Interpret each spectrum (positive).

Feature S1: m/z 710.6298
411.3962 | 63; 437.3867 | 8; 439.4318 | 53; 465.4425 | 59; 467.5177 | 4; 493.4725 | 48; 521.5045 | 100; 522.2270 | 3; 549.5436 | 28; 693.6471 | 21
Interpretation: Ion formula C43H84NO6+; adduct and structure open. A better scan would help confirm this. tR 65.2 min.

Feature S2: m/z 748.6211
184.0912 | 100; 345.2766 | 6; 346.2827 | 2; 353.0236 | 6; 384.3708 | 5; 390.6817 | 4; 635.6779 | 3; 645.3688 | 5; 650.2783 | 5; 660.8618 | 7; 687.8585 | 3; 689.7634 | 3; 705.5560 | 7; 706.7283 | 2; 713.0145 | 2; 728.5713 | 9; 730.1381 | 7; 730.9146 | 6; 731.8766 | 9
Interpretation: Best ion formula, uncertain: C42H87NO7P+. A better scan would help confirm this. tR 65.3 min.

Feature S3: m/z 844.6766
184.0862 | 100; 184.8785 | 3; 186.1166 | 7; 520.6061 | 7; 562.3936 | 9; 580.4672 | 6 [C31H67NO6P+]; 589.6733 | 4; 593.5667 | 6; 606.6080 | 5; 629.7869 | 3; 649.5867 | 3; 659.6419 | 18; 703.8193 | 4; 719.1006 | 3; 785.0375 | 5; 785.6949 | 6; 789.6813 | 3; 798.8177 | 8; 816.7155 | 16; 825.9243 | 4; 826.8448 | 15; 827.8811 | 6
Interpretation: Best ion formula, uncertain: C48H95NO8P+. A better scan would help confirm this. Estimated probability 0.72. tR 65.1 min.

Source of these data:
Species: Homo sapiens
Instrument: LTQ Orbitrap Velos
Preparation in this study: MPLEx chloroform/methanol extraction of cell monolayers; lipid (organic) phase analysed by LC-MS/MS on an LTQ Orbitrap Velos, positive mode, C18 (HSST3) column.
Treatment: mock infection
Extract: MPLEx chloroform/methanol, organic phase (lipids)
Strain: Calu-3
Method: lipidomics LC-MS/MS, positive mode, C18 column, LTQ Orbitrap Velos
Material: cultured lung cells, lipid extract
Time: 12 h
Study: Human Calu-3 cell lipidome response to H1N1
